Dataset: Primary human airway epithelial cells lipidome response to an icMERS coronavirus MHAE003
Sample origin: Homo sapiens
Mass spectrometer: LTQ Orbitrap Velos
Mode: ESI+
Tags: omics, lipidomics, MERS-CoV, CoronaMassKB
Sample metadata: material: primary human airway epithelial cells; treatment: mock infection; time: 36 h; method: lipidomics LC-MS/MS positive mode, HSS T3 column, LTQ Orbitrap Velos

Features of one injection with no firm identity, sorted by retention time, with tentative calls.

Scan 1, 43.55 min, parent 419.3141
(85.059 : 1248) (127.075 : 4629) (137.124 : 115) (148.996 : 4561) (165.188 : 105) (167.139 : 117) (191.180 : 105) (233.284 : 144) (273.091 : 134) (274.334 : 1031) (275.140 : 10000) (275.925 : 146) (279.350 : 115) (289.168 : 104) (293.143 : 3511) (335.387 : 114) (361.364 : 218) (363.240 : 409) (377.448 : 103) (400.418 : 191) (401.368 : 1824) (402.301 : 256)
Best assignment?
Composition C26H43O4+; not identified further. A better scan would help confirm this. Some main peaks are unassigned, so the spectrum may be mixed.

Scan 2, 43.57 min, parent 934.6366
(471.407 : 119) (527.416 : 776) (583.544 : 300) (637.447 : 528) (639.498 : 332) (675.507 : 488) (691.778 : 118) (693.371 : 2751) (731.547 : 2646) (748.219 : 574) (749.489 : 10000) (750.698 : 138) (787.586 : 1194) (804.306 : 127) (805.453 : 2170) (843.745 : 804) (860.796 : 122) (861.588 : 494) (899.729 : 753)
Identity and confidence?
Tentative composition C56H88NO10+. A better scan would help confirm this. (p = 0.80).
Peak assignments: 637.447: C40H61O6+; 731.547: C44H75O8+; 749.489: C45H67NO8+•; 787.586: C51H79O6+; 861.588: C53H81O9+ (C3H7NO lost)

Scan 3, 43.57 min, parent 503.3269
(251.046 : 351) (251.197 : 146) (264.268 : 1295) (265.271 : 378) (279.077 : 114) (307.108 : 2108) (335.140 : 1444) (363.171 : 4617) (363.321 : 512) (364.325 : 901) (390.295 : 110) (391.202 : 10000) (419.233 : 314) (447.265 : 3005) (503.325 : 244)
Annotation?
[M+H]+ of C30H47O4P; best candidate, uncertain: bis(2,4-ditert-butylphenyl) ethyl phosphate, CCOP(=O)(Oc1ccc(C(C)(C)C)cc1C(C)(C)C)Oc1ccc(C(C)(C)C)cc1C(C)(C)C. Likely class: Organic phosphoric acids and derivatives. (p = 0.64).
Structure candidates for C30H47O4P [M+H]+, most likely first: bis(2,4-ditert-butylphenyl) ethyl phosphate, CCOP(=O)(Oc1ccc(C(C)(C)C)cc1C(C)(C)C)Oc1ccc(C(C)(C)C)cc1C(C)(C)C 0.64; something else 0.36
Peak assignments: 307.108: C16H20O4P+; 335.140: C18H24O4P+; 363.171: C20H28O4P+; 391.202: C22H32O4P+; 447.265: C26H40O4P+ (C4H8 lost); 503.325: precursor

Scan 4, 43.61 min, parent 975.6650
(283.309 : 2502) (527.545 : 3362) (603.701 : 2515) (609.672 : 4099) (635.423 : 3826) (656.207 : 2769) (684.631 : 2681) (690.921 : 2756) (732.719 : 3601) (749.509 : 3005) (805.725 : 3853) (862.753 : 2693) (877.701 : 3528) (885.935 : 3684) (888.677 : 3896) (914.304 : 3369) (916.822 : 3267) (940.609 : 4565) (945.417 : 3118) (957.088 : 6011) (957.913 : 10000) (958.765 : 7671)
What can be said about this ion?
Tentative composition C58H91N2O10+. Another ion of the same compound would help confirm this. Some main peaks are unassigned, so the spectrum may be mixed.

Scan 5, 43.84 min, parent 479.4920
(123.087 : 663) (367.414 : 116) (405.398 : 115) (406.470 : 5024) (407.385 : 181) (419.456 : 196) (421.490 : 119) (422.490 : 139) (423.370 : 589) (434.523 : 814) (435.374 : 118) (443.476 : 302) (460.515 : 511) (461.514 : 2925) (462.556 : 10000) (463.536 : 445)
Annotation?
Composition C31H63N2O+; not identified further. A better scan would help confirm this. Some main peaks are unassigned, so the spectrum may be mixed.

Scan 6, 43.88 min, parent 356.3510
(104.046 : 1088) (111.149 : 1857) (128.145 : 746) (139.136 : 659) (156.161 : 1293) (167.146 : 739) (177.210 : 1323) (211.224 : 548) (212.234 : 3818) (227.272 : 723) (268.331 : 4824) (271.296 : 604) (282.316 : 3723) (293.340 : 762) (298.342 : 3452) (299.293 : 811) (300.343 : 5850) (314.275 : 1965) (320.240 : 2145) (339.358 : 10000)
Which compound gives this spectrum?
Composition C22H46NO2+; not identified further. Some main peaks are unassigned, so the spectrum may be mixed.

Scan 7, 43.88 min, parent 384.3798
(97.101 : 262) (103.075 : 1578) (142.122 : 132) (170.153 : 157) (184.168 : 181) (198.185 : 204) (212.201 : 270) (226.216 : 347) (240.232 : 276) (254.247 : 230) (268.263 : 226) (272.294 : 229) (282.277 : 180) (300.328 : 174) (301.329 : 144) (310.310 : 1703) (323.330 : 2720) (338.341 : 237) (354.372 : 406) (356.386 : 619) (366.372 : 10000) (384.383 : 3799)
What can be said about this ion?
Tentatively the lipid NAE 22:0 (C24H49NO2, [M+H]+). (p = 0.51).
Peak assignments: 103.075: C5H11O2+; 310.310: C20H40NO+ (C4H10O lost); 323.330: C22H43O+ (C2H7NO lost); 354.372: C23H48NO+ (CH2O lost); 356.386: C23H50NO+ (CO lost); 366.372: C24H48NO+ (H2O lost); 384.383: precursor

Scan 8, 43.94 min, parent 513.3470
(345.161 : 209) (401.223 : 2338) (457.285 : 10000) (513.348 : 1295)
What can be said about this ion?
Tentative composition C32H50O3P+. (p = 0.72).
Structure candidates for C32H49O3P [M+H]+, most likely first: CC(C)COp1oc2c(C(C)(C)C)cc(C(C)(C)C)cc2c2cc(C(C)(C)C)cc(C(C)(C)C)c2o1 0.12; CCCCOp1oc2c(C(C)(C)C)cc(C(C)(C)C)cc2c2cc(C(C)(C)C)cc(C(C)(C)C)c2o1 (in silico) 0.08; CC(C)COp1oc2c(CC(C)C)cc(CC(C)C)cc2c2cc(CC(C)C)cc(CC(C)C)c2o1 0.04; something else 0.76
Peak assignments: 401.223: C24H34O3P+; 457.285: C28H42O3P+ (C4H8 lost); 513.348: precursor

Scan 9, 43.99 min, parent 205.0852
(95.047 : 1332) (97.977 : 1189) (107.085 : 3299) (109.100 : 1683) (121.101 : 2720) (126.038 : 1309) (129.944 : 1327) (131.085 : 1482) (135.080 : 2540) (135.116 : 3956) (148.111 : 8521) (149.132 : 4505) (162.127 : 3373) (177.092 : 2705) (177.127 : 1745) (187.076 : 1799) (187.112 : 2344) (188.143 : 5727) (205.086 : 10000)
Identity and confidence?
Tentative composition C12H13O3+. A better scan would help confirm this.

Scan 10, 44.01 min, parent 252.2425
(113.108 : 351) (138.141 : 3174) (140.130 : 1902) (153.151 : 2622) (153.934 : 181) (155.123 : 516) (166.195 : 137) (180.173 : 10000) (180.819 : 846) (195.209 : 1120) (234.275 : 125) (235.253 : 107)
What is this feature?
C15H30N3+; most likely C15H29N3 as [M+H]+. No structure assigned. A better scan would help confirm this. (p = 0.91).
Peak assignments: 180.173: C12H22N+ (C3H8N2 lost); 195.209: C14H27+ (CH3N3 lost)

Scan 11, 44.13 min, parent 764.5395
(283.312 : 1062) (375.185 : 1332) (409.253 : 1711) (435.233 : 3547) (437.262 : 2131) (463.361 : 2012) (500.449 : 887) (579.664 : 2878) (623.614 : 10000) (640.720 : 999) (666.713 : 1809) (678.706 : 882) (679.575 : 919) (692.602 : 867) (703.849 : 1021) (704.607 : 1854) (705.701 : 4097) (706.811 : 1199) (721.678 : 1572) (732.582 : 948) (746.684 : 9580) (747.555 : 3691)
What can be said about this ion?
Tentative composition C40H79NO10P+. Some main peaks are unassigned, so the spectrum may be mixed.

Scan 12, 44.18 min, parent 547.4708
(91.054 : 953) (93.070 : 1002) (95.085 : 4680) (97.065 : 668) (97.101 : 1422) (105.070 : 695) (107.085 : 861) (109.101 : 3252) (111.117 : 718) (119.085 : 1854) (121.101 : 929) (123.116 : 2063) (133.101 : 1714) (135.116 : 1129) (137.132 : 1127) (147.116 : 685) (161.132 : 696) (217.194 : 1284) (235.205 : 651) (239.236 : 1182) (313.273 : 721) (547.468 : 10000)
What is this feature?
Tentative composition C35H63O4+.
Peak assignments: 91.054: C7H7+; 93.070: C7H9+; 95.085: C7H11+; 97.065: C6H9O+; 97.101: C7H13+; 105.070: C8H9+; 107.085: C8H11+; 109.101: C8H13+; 111.117: C8H15+; 119.085: C9H11+; 121.101: C9H13+; 123.116: C9H15+; 133.101: C10H13+; 135.116: C10H15+; 137.132: C10H17+; 147.116: C11H15+; 161.132: C12H17+; 217.194: C16H25+; 235.205: C16H27O+; 239.236: C16H31O+; 313.273: C19H37O3+; 547.468: precursor

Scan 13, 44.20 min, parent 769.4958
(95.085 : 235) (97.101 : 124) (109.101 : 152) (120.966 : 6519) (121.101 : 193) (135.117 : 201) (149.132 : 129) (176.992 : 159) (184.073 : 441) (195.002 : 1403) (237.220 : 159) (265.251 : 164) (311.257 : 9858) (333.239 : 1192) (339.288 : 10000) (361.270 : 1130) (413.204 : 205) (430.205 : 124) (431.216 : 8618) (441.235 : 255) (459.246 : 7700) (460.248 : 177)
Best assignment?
Tentative composition C40H75NaO10P+. Likely class: Glycerophospholipids. (p = 0.69).
Peak assignments: 195.002: C3H9NaO6P+; 361.270: C21H38NaO3+

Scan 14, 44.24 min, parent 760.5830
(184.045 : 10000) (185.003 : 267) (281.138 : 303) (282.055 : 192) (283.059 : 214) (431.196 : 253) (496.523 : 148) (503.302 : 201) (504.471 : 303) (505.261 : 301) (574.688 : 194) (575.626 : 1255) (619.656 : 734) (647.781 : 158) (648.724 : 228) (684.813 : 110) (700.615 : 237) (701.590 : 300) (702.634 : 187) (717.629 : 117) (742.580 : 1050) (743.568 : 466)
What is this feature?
Composition C42H83NO8P+; not identified further.

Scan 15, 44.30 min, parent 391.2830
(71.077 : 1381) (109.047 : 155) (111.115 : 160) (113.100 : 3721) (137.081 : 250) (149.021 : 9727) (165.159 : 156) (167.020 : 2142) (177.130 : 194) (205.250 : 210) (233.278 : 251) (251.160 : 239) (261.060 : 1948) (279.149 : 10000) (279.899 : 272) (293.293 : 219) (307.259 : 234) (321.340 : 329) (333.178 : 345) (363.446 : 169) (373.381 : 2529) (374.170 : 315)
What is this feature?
Tentative composition C24H39O4+. Some main peaks are unassigned, so the spectrum may be mixed.

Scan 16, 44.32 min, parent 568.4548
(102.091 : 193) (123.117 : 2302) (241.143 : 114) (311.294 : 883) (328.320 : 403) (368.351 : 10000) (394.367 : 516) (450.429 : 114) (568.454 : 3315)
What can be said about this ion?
C33H62NO6+; most likely C33H61NO6 as [M+H]+. No structure assigned. (p = 0.83).
Structure candidates for C33H61NO6 [M+H]+, most likely first: CCCCCCCCCCCCCCCCCC(=O)OCCN1C(C)(C)CC(OC(=O)CCC(=O)O)CC1(C)C (in silico) 0.21; something else 0.79
Peak assignments: 123.117: C9H15+; 311.294: C20H39O2+; 328.320: C20H42NO2+; 368.351: C23H46NO2+; 394.367: C25H48NO2+; 568.454: precursor

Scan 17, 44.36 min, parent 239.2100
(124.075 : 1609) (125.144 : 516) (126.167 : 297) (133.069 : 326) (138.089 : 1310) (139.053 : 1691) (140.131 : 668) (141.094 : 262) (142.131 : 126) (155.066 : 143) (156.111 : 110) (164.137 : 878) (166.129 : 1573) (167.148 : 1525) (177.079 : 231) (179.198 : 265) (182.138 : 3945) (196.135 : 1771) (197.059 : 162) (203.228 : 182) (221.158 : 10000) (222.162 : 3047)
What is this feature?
Composition C14H27N2O+; not identified further. A better scan would help confirm this. Some main peaks are unassigned, so the spectrum may be mixed.

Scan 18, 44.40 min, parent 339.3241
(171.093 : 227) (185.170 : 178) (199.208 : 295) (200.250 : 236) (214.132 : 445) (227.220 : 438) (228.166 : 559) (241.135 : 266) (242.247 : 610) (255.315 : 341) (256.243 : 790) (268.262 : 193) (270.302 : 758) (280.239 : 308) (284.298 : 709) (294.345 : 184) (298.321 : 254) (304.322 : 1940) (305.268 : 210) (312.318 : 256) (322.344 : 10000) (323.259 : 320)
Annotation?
Tentative composition C22H43O2+. A better scan would help confirm this. Some main peaks are unassigned, so the spectrum may be mixed.

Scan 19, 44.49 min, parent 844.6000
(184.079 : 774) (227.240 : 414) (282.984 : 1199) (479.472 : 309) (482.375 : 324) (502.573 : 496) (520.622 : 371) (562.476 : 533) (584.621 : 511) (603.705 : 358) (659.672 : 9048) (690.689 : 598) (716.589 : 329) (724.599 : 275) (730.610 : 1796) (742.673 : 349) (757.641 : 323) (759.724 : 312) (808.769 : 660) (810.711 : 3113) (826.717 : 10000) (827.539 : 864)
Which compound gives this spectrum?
Tentative composition C46H87NO10P+. A better scan would help confirm this.

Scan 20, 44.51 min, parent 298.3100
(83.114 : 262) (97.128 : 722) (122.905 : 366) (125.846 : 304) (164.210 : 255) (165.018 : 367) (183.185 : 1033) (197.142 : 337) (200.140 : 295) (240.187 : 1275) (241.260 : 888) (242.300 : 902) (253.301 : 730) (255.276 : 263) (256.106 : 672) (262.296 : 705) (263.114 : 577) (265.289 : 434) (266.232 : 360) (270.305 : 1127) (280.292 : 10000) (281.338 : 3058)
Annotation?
Tentative composition C19H40NO+. A better scan would help confirm this.

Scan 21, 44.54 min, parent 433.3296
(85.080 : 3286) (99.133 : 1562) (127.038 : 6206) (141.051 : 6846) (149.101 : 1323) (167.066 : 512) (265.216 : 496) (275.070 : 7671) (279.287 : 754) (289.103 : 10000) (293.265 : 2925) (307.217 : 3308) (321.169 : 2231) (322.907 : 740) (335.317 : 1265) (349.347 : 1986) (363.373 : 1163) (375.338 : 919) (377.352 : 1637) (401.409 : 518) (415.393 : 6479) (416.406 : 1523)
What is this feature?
Tentative composition C27H45O4+. A better scan would help confirm this. Some main peaks are unassigned, so the spectrum may be mixed.

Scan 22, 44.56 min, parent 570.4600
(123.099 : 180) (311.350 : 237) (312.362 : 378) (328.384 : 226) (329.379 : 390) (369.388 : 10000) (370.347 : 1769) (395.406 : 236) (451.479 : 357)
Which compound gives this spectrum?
Tentative composition C33H62NO6+. What was isolated is the M+2 isotope of that ion.
